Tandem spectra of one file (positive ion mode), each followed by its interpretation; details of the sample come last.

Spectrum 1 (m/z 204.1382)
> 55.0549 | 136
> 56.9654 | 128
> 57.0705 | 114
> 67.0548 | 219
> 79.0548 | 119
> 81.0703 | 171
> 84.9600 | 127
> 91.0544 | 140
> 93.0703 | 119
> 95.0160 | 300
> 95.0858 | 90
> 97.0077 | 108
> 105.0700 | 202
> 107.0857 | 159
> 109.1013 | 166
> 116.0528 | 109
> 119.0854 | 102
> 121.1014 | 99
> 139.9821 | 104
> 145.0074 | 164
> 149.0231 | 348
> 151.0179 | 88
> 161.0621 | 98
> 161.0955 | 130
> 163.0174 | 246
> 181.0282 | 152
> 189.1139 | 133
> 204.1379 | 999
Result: Best ion formula, uncertain: C13H18NO+. Retention time: 135 s.
Peak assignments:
- m/z 55.0549 C4H7+
- m/z 57.0705 C4H9+
- m/z 67.0548 C5H7+
- m/z 79.0548 C6H7+
- m/z 81.0703 C6H9+
- m/z 91.0544 C7H7+
- m/z 93.0703 C7H9+
- m/z 95.0858 C7H11+
- m/z 105.0700 C8H9+ (C5H9NO lost)
- m/z 107.0857 C8H11+ (C5H7NO lost)
- m/z 109.1013 C8H13+ (C5H5NO lost)
- m/z 119.0854 C9H11+ (C4H7NO lost)
- m/z 121.1014 C9H13+ (C4H5NO lost)
- m/z 161.0955 C11H13O+ (C2H5N lost)
- m/z 189.1139 C12H15NO+•
- m/z 204.1379 C13H18NO+ precursor

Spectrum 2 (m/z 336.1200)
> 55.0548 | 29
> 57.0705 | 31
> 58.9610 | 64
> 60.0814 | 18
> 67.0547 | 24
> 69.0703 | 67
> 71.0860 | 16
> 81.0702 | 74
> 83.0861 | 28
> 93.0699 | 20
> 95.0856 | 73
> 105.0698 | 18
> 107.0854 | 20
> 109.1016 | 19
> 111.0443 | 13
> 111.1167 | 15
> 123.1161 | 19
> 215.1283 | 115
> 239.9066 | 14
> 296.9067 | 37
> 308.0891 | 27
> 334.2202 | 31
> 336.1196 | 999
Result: Tentative formulas, best first: C18H19NNaO4+ (83% of fragment height). Precursor loses C2H4 to 308.0891. By mass alone: 123.1161 C9H15+, 111.1167 C8H15+, 111.0443 C6H7O2+, 109.1016 C8H13+, 107.0854 C8H11+, 105.0698 C8H9+, 95.0856 C7H11+, 93.0699 C7H9+, 83.0861 C6H11+, 81.0702 C6H9+, 71.0860 C5H11+, 69.0703 C5H9+, 67.0547 C5H7+, 60.0814 C3H10N+, 57.0705 C4H9+, 55.0548 C4H7+. Retention time: 136 s.

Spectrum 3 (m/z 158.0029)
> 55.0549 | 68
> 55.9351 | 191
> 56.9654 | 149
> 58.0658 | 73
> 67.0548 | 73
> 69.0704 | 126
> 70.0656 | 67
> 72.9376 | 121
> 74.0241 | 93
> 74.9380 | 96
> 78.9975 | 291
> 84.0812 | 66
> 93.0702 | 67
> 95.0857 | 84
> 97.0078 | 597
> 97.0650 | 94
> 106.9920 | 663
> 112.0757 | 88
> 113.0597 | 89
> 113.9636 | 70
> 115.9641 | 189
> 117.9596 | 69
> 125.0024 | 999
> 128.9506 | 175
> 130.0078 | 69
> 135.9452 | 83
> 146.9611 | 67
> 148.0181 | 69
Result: No confident match or formula. Retention time: 141 s.

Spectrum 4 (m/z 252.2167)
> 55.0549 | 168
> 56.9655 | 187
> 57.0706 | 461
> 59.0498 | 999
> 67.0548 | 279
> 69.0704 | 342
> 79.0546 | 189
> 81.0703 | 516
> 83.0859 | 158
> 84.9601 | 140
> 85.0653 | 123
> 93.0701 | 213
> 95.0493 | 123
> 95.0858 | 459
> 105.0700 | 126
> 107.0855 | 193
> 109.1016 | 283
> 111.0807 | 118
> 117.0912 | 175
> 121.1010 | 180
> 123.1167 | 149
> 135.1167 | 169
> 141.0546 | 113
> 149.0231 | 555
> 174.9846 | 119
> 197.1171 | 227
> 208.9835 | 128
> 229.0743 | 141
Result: Best ion formula, uncertain: C12H30NO4+. The call may need more than this one scan. Retention time: 143 s.
Peak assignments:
- m/z 55.0549 C4H7+
- m/z 57.0706 C4H9+
- m/z 59.0498 C3H7O+
- m/z 67.0548 C5H7+
- m/z 69.0704 C5H9+
- m/z 79.0546 C6H7+
- m/z 81.0703 C6H9+
- m/z 83.0859 C6H11+
- m/z 85.0653 C5H9O+
- m/z 93.0701 C7H9+
- m/z 95.0493 C6H7O+
- m/z 95.0858 C7H11+
- m/z 105.0700 C8H9+
- m/z 107.0855 C8H11+
- m/z 109.1016 C8H13+
- m/z 111.0807 C7H11O+
- m/z 117.0912 C6H13O2+
- m/z 121.1010 C9H13+
- m/z 123.1167 C9H15+
- m/z 135.1167 C10H15+

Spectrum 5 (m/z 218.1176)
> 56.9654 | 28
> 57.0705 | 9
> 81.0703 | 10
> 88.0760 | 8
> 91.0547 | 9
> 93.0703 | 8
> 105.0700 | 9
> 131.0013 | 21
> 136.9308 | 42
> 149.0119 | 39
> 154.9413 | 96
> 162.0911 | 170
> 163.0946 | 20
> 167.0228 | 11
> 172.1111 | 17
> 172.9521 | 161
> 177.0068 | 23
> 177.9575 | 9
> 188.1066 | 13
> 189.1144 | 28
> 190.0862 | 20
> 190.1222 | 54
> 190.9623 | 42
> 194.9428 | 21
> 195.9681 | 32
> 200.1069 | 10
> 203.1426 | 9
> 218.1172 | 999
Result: C13H16NO2+; most likely C13H15NO2 as [M+H]+. No structure assigned. Retention time: 144 s.

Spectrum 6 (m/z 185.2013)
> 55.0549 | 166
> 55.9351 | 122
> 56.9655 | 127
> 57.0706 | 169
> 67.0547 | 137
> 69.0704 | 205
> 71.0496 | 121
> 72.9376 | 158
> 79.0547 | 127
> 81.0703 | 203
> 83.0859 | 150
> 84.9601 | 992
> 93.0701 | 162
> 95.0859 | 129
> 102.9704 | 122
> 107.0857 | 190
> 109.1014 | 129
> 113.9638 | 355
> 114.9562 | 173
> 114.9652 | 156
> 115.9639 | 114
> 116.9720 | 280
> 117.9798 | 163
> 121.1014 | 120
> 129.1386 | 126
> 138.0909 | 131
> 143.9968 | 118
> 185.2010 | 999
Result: Precursor loses C4H8 to 129.1386. By mass alone: 129.1386 C7H17N2+, 83.0859 C6H11+, 69.0704 C5H9+, 57.0706 C4H9+, 55.0549 C4H7+. Retention time: 145 s.

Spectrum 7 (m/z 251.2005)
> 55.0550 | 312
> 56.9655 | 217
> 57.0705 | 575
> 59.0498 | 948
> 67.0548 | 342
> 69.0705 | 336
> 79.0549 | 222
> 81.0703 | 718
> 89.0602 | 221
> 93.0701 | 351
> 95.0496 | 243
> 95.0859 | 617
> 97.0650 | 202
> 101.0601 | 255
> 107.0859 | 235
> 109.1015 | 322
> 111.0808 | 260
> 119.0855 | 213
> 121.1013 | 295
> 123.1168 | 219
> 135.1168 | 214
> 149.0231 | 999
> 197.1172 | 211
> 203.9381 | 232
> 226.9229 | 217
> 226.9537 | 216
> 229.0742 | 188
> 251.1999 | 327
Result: C16H27O2+; most likely C16H26O2 as [M+H]+. No structure assigned. Retention time: 148 s.
Peak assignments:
- m/z 55.0550 C4H7+
- m/z 57.0705 C4H9+
- m/z 59.0498 C3H7O+
- m/z 67.0548 C5H7+
- m/z 69.0705 C5H9+
- m/z 79.0549 C6H7+
- m/z 81.0703 C6H9+
- m/z 93.0701 C7H9+
- m/z 95.0496 C6H7O+
- m/z 95.0859 C7H11+
- m/z 97.0650 C6H9O+
- m/z 101.0601 C5H9O2+
- m/z 107.0859 C8H11+
- m/z 109.1015 C8H13+
- m/z 111.0808 C7H11O+
- m/z 119.0855 C9H11+
- m/z 121.1013 C9H13+
- m/z 123.1168 C9H15+
- m/z 135.1168 C10H15+
- m/z 251.1999 C16H27O2+ precursor
Possible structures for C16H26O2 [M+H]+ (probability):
- 0.17 Sclareolide, CC1(C)CCCC2(C)C1CCC1(C)OC(=O)CC12
- 0.05 C=C1CCC2C(C)(C)CCCC2(C)C1COC=O
- 0.04 COC(=O)C1C(C)=CCC2C(C)(C)CCCC12C
- 0.04 CC1CCC2C(C)(C)C3CC12CCC3(C)OC=O
- 0.70 none of these

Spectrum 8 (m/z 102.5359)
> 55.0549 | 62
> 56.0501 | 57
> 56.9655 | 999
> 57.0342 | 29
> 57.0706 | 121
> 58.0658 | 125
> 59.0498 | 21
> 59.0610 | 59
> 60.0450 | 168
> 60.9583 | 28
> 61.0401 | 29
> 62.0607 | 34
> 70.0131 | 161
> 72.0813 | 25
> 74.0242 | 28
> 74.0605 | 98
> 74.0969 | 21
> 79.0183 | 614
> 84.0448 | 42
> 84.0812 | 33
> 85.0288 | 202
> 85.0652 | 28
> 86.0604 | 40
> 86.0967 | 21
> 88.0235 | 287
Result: No annotation. Retention time: 148 s.

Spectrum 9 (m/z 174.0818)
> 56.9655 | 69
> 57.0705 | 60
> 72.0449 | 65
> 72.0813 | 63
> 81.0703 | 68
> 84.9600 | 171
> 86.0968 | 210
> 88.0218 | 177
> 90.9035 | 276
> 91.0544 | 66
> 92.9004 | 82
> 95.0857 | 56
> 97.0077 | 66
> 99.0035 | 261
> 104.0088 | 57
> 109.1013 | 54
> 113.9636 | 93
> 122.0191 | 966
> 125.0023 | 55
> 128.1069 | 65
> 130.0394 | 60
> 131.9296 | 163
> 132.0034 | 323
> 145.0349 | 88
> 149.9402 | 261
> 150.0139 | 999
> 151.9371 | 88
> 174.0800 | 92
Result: By mass alone: 128.1069 C7H14NO+, 109.1013 C8H13+, 95.0857 C7H11+, 57.0705 C4H9+. Retention time: 153 s.

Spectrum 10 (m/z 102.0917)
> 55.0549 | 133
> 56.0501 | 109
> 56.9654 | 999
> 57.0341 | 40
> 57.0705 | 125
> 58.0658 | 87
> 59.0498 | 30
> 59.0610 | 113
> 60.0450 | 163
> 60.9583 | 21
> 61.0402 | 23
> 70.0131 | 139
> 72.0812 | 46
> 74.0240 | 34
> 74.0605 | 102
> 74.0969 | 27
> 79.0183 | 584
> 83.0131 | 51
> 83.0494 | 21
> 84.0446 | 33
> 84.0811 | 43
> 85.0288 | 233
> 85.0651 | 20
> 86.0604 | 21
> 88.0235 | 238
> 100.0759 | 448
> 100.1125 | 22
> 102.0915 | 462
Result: Best ion formula, uncertain: C5H12NO+. Some main peaks are unassigned, so the spectrum may be mixed. Retention time: 155 s.

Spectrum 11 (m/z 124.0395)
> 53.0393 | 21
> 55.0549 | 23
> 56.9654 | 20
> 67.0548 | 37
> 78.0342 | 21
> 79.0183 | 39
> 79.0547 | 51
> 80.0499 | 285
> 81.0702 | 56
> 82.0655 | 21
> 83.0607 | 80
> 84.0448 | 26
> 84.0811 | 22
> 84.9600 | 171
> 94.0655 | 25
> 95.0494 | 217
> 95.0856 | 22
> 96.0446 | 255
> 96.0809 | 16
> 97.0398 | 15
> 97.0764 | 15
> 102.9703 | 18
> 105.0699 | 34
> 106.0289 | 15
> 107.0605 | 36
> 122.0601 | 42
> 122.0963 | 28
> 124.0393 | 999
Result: Tentatively nicotinic acid, O=C(O)c1cccnc1 or a related isomer (C6H5NO2, [M+H]+). Retention time: 156 s.

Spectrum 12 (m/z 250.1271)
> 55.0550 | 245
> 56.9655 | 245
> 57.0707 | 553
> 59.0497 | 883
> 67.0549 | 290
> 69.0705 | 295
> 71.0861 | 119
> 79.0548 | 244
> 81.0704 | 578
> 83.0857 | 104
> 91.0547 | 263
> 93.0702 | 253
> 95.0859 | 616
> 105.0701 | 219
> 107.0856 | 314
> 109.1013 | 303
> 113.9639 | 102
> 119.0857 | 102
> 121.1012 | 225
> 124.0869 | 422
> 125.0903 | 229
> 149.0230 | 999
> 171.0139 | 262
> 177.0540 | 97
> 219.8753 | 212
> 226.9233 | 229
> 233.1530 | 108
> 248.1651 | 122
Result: By mass alone: 124.0869 C6H10N3+, 121.1012 C9H13+, 119.0857 C9H11+, 109.1013 C8H13+, 107.0856 C8H11+, 105.0701 C8H9+, 95.0859 C7H11+, 93.0702 C7H9+, 91.0547 C7H7+, 83.0857 C6H11+, 81.0704 C6H9+, 79.0548 C6H7+, 71.0861 C5H11+, 69.0705 C5H9+, 67.0549 C5H7+, 59.0497 C3H7O+, 57.0707 C4H9+, 55.0550 C4H7+. Retention time: 158 s.

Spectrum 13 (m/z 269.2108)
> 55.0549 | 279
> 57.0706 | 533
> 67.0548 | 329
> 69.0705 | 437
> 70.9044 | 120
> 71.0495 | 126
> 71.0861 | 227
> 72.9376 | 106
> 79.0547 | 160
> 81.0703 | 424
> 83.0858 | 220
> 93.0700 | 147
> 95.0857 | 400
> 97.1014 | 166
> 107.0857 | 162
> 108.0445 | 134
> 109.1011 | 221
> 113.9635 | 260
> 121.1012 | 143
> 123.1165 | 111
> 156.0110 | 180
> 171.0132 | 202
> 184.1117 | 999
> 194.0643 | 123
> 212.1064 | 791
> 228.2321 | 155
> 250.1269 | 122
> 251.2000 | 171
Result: Composition C16H29O3+; not identified further. Retention time: 160 s.
Peak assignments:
- m/z 55.0549 C4H7+
- m/z 57.0706 C4H9+
- m/z 67.0548 C5H7+
- m/z 69.0705 C5H9+
- m/z 71.0495 C4H7O+
- m/z 71.0861 C5H11+
- m/z 79.0547 C6H7+
- m/z 81.0703 C6H9+
- m/z 83.0858 C6H11+
- m/z 93.0700 C7H9+
- m/z 95.0857 C7H11+
- m/z 97.1014 C7H13+
- m/z 107.0857 C8H11+
- m/z 109.1011 C8H13+
- m/z 121.1012 C9H13+
- m/z 123.1165 C9H15+
- m/z 251.2000 C16H27O2+ (H2O lost)

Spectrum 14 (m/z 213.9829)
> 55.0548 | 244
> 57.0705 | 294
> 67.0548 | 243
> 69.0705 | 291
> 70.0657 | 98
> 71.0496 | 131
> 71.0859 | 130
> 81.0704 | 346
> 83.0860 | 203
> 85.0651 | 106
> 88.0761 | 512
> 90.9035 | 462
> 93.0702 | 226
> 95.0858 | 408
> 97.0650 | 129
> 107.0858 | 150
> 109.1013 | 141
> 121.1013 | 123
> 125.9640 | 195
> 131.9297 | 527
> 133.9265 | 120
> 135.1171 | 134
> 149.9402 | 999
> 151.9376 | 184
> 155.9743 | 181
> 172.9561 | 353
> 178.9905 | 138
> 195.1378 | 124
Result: Not annotated. Retention time: 160 s.

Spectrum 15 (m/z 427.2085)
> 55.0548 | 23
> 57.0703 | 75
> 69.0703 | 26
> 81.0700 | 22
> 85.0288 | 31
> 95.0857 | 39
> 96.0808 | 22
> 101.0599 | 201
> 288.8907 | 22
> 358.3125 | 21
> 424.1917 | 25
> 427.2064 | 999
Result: By mass alone: 101.0599 C5H9O2+, 96.0808 C6H10N+, 95.0857 C7H11+, 85.0288 C4H5O2+, 81.0700 C6H9+, 69.0703 C5H9+, 57.0703 C4H9+, 55.0548 C4H7+. Retention time: 161 s.

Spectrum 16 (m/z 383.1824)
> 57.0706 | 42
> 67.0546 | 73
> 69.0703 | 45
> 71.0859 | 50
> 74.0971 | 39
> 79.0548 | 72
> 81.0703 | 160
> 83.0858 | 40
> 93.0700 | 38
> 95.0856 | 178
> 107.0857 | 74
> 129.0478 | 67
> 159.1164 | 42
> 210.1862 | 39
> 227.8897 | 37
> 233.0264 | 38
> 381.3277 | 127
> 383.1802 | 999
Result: By mass alone: 159.1164 C12H15+, 107.0857 C8H11+, 95.0856 C7H11+, 93.0700 C7H9+, 83.0858 C6H11+, 81.0703 C6H9+, 79.0548 C6H7+, 74.0971 C4H12N+, 71.0859 C5H11+, 69.0703 C5H9+, 67.0546 C5H7+, 57.0706 C4H9+. Retention time: 162 s.

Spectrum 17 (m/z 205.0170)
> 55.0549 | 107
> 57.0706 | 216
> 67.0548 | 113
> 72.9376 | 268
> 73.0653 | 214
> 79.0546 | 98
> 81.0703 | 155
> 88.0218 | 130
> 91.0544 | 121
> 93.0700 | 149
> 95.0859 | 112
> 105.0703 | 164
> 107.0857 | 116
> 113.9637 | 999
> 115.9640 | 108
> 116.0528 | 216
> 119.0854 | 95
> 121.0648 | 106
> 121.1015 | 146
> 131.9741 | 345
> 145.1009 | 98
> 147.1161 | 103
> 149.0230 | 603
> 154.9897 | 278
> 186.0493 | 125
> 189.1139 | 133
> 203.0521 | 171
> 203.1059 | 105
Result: By mass alone: 81.0703 C6H9+, 79.0546 C6H7+, 67.0548 C5H7+, 55.0549 C4H7+. Retention time: 163 s.

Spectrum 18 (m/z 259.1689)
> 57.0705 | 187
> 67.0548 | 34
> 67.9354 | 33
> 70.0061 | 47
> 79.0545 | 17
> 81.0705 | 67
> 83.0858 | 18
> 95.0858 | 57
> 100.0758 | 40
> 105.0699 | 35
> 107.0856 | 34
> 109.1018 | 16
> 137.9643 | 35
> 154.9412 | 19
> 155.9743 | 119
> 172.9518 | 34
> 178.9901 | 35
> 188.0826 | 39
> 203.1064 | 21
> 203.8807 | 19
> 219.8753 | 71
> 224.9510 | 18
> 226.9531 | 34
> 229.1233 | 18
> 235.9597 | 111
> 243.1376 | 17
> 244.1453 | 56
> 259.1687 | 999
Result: Composition C17H23O2+; not identified further. This ion alone may not settle the call. Retention time: 164 s.

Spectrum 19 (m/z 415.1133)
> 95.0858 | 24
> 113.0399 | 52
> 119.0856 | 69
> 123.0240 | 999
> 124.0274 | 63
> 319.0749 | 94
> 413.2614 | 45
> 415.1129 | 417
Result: C26H17F2O3+; most likely C26H16F2O3 as [M+H]+. No structure assigned. Class: Benzene and substituted derivatives. Retention time: 164 s.
Peak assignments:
- m/z 123.0240 C7H4FO+
- m/z 415.1129 C26H17F2O3+ precursor
Possible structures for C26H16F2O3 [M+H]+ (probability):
- 0.46 O=C(c1ccc(F)cc1)c1ccc(Oc2ccc(C(=O)c3ccc(F)cc3)cc2)cc1
- 0.07 O=C(c1ccc(Oc2ccc(C(=O)c3ccccc3F)cc2)cc1)c1ccccc1F
- 0.06 O=C(c1ccc(Oc2ccc(C(=O)c3cccc(F)c3)cc2)cc1)c1cccc(F)c1
- 0.41 none of these

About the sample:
Instrument: Q Exactive Plus
Sample: method: C8 column, positive mode, Q Exactive Plus; run type: pooled QC
Title: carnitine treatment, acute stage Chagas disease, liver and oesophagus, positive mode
